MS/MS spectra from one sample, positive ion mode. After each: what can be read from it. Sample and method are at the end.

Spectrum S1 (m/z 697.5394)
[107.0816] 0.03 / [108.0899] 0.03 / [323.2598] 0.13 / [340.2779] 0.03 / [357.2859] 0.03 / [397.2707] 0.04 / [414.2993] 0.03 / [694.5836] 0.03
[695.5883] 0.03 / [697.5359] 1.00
Ion formula probably C42H74NaO6+. This ion alone may not settle the call. Elutes at 511 s.

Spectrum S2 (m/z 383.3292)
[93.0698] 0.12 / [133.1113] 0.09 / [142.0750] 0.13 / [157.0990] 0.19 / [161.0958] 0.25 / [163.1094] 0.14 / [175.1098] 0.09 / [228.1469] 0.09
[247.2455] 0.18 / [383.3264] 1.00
Ion formula probably C27H43O+. A better scan would help confirm this. Elutes at 528 s.

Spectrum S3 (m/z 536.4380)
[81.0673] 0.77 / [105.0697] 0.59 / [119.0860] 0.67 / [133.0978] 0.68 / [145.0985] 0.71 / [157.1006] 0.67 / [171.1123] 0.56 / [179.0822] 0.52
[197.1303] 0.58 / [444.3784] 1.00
Small ions: 157.1006 C12H13+, 105.0697 C8H9+. Elutes at 518 s.

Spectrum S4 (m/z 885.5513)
[473.2024] 0.22 "C28H29N2O5+" / [475.2141] 0.18 "C35H27N2+" / [547.2336] 1.00 "C33H31N4O4+" / [548.2371] 0.24 / [549.2425] 0.19 / [579.2599] 0.32 "C36H37NO6+•" / [606.2499] 0.32 / [607.2576] 0.77
[608.2518] 0.38 / [885.5505] 0.77 "precursor"
C55H73N4O6+; most likely C55H72N4O6 as [M+H]+. No structure assigned. Class: Tetrapyrroles and derivatives. Estimated probability 0.74. Elutes at 503 s.
Structure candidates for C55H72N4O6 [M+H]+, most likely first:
- 0.22 Pheophytin-b, C=Cc1c(C)c2cc3nc(c4c5[nH]c(cc6nc(cc1[nH]2)C(C=O)=C6CC)c(C)c5C(=O)C4C(=O)OC)C(CCC(=O)OCC=C(C)CCCC(C)CCCC(C)CCCC(C)C)C3C
- 0.08 C=CC1=C(C)c2cc3[nH]c(c4c5nc(cc6[nH]c(cc1n2)c(C=O)c6CC)C(C)=C5C(=O)C4C(=O)OC)C(CCC(=O)OCC=C(C)CCCC(C)CCCC(C)CCCC(C)C)C3C
- 0.07 C=CC1=C(C)C2=NC1=CC1=NC(=C(CC)C1=CO)C=c1[nH]c3c(c1C)C(=O)C(C(=O)OC)C=3C1=NC(=C2)C(C)C1CCC(=O)OCC=C(C)CCCC(C)CCCC(C)CCCC(C)C
- 0.04 C=Cc1c(C=O)c2cc3nc(c4c5[nH]c(cc6nc(cc1[nH]2)C(C)=C6CC)c(C)c5C(=O)C4C(=O)OC)C(CCC(=O)OCC=C(C)CCCC(C)CCCC(C)CCCC(C)C)C3C
- 0.59 other

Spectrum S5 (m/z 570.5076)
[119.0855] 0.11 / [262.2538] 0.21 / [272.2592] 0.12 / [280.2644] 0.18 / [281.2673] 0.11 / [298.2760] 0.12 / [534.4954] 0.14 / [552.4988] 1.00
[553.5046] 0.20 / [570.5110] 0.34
Ion formula C34H68NO5+; adduct and structure open. Elutes at 507 s.

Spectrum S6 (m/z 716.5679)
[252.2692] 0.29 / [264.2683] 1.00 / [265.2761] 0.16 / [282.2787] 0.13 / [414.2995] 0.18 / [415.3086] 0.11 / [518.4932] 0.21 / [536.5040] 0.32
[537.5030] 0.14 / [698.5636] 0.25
Ion formula C40H78NO9+; adduct and structure open. A better scan would help confirm this. Elutes at 508 s.

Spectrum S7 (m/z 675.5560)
[135.1152] 0.04 "C10H15+" / [147.1152] 0.03 / [265.2550] 0.03 / [283.2663] 0.20 / [284.2655] 0.04 / [339.2703] 0.11 / [357.2784] 1.00 "C24H37O2+" / [358.2813] 0.21
[359.2860] 0.05 / [375.2872] 0.04
Ion formula probably C42H75O6+. A better scan would help confirm this. Estimated probability 0.83. Elutes at 513 s.

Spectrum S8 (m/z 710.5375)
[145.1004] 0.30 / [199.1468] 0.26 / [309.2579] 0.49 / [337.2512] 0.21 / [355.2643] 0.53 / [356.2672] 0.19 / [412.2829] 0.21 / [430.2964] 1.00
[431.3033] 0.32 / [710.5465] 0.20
Ion formula probably C44H72NO6+. A better scan would help confirm this. Elutes at 510 s.

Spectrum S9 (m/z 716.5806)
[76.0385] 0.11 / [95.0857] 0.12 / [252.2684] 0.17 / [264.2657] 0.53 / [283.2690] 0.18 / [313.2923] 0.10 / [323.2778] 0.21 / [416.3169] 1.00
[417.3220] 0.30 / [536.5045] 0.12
Ion formula probably C44H78NO6+. A better scan would help confirm this. Elutes at 516 s.

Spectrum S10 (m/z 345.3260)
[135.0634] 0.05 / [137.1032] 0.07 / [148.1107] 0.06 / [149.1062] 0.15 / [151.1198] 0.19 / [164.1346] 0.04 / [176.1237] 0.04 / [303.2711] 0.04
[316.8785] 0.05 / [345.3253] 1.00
Small ions: 149.1062 C9H13N2+, 148.1107 C10H14N+. Elutes at 527 s.

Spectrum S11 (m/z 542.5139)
[95.0848] 0.11 "C7H11+" / [238.2573] 0.10 / [252.2699] 0.11 / [256.2653] 0.13 / [270.2800] 0.28 / [288.2930] 0.10 / [506.4953] 0.21 / [524.5020] 1.00 "C33H66NO3+ (loss of H2O)"
[525.5098] 0.20 / [542.5186] 0.39
C33H68NO4+; most likely C33H67NO4 as [M+H]+. No structure assigned. A better scan would help confirm this. Estimated probability 0.76. Elutes at 522 s.

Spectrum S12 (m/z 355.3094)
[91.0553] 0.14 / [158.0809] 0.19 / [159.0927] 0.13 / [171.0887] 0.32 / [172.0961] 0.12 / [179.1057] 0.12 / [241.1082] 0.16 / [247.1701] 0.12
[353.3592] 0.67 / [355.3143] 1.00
Unassigned. Elutes at 514 s.

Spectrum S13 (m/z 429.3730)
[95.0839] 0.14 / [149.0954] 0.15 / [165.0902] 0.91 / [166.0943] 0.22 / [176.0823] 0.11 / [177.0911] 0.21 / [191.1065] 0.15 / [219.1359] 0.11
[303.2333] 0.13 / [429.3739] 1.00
Formula candidates: C29H49O2+ 0.91. Assuming C29H49O2+: peaks explained: 219.1359 C14H19O2+, 191.1065 C12H15O2+, 165.0902 C10H13O2+, 149.0954 C10H13O+. Elutes at 521 s.

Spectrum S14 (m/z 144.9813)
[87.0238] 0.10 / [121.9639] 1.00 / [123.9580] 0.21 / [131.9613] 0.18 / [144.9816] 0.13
Reads as inorganic or metal-containing ion. Estimated probability 0.80. Elutes at 503 s.

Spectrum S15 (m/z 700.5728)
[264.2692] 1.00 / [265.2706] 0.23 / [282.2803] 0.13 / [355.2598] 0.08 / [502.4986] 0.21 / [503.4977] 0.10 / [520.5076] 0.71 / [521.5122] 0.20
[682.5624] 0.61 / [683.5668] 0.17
Ion formula probably C40H78NO8+. This ion alone may not settle the call. Elutes at 520 s.

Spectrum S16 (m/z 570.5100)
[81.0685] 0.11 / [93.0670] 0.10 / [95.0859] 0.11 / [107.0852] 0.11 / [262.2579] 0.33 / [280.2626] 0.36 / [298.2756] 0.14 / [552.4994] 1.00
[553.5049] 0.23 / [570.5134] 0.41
Ion formula C34H68NO5+; adduct and structure open. Elutes at 511 s.

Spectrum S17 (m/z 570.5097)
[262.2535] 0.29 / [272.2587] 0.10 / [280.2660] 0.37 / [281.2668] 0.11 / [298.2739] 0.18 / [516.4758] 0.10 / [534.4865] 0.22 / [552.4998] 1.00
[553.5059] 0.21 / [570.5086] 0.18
Ion formula C34H68NO5+; adduct and structure open. A better scan would help confirm this. Elutes at 509 s.

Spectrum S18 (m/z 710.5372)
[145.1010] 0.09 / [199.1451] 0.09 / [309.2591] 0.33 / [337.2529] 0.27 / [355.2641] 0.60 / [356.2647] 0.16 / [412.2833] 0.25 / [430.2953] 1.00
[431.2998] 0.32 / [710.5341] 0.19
Ion formula probably C44H72NO6+. A better scan would help confirm this. Elutes at 509 s.

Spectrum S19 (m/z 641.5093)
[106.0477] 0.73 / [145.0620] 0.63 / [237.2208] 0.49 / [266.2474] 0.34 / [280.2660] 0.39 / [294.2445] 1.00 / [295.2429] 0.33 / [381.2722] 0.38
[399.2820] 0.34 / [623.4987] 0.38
C36H69N2O7+; most likely C36H68N2O7 as [M+H]+. No structure assigned. Elutes at 527 s.

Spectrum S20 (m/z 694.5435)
[158.0798] 0.13 "C7H12NO3+" / [187.1543] 0.10 / [212.1258] 0.10 / [229.2045] 0.08 / [321.2416] 0.31 "C20H33O3+" / [339.2645] 0.19 / [412.2754] 0.08 / [414.3021] 1.00 "C23H44NO3S+"
[415.3134] 0.11 / [552.5381] 0.17
Ion formula probably C41H76NO5S+. Estimated probability 0.55. Elutes at 514 s.

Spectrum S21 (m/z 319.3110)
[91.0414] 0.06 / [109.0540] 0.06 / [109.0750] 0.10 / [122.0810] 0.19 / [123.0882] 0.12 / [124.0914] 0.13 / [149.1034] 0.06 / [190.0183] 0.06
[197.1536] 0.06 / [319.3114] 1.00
Small ions: 109.0750 C6H9N2+. Elutes at 516 s.

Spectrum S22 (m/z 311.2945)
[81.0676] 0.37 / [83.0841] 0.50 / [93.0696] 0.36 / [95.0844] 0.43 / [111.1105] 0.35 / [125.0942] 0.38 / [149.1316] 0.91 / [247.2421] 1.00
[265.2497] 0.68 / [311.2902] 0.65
Small ions: 95.0844 C7H11+, 93.0696 C7H9+. Elutes at 503 s.

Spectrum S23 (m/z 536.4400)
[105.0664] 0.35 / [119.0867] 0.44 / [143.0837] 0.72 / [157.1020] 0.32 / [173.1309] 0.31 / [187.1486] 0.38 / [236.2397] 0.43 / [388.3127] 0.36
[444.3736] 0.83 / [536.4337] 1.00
Small ions: 173.1309 C13H17+. Elutes at 516 s.

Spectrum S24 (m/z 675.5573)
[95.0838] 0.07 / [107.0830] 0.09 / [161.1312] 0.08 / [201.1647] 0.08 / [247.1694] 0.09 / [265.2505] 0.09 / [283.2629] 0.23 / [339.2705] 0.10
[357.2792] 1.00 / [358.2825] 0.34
Ion formula probably C42H75O6+. A better scan would help confirm this. Elutes at 510 s.

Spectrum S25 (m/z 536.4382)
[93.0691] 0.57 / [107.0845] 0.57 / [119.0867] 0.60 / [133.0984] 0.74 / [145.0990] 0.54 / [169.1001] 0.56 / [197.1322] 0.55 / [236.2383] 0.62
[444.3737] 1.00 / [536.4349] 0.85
Small ions: 169.1001 C13H13+, 107.0845 C8H11+, 93.0691 C7H9+. Elutes at 517 s.

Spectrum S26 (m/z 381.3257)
[147.1164] 0.03 "C11H15+" / [158.0813] 0.14 / [159.0938] 0.13 / [161.0676] 0.08 / [171.0912] 0.65 "C11H11N2+" / [172.0567] 0.03 / [172.0958] 0.07 / [176.0562] 0.04
[185.1052] 0.07 / [381.3246] 1.00 "precursor"
Ion formula probably C26H41N2+. A better scan would help confirm this. Estimated probability 0.73. Elutes at 518 s.

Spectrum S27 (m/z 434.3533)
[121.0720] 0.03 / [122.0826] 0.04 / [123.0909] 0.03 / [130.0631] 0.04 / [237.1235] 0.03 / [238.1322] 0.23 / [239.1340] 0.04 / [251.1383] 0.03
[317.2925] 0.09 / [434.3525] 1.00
Small ions: 123.0909 C7H11N2+. Formula candidates: C29H44N3+ 0.28. Elutes at 507 s.

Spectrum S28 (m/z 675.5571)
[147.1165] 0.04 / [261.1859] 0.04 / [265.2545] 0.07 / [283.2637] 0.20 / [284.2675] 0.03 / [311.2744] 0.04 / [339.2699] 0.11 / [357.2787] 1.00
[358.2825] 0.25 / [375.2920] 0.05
Ion formula probably C42H75O6+. A better scan would help confirm this. Elutes at 512 s.

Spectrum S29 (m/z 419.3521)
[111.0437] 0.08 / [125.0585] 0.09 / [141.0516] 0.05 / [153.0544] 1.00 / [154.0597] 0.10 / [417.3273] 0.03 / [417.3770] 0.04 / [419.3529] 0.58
Small ions: 153.0544 C8H9O3+, 111.0437 C6H7O2+. Elutes at 516 s.

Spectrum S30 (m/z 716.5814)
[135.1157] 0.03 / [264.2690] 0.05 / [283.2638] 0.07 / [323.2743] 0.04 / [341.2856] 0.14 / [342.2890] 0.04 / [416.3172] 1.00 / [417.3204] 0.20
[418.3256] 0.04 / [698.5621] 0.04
Ion formula probably C44H78NO6+. A better scan would help confirm this. Elutes at 515 s.

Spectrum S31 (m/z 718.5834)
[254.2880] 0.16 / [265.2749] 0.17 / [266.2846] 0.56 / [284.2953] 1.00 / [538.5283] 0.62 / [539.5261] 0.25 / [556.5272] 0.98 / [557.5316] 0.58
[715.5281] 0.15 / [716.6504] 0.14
Ion formula probably C40H80NO9+. Elutes at 522 s.

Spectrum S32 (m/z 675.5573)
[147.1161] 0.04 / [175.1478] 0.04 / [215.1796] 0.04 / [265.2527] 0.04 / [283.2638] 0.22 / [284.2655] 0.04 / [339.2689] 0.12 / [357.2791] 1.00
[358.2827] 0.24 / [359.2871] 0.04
Ion formula probably C42H75O6+. A better scan would help confirm this. Elutes at 511 s.

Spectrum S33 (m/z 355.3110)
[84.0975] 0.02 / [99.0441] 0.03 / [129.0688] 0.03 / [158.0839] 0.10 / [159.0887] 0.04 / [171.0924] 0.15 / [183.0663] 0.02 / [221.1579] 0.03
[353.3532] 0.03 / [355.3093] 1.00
Ion formula C24H39N2+; adduct and structure open. A better scan would help confirm this. Elutes at 513 s.

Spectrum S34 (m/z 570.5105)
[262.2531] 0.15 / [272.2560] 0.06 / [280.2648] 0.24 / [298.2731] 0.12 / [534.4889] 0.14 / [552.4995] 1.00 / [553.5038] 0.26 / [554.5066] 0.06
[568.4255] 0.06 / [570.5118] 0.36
Ion formula C34H68NO5+; adduct and structure open. A better scan would help confirm this. Elutes at 510 s.

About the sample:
Organism or sample type: Homo sapiens
Acquired on: maXis
This injection: material: feces; method: reverse phase C18, ESI positive, maXis II; clinical group: healthy; extract: methanol-water (1:1)
Title: twin study
Tags: fecal, NAFLD, twins
Accession: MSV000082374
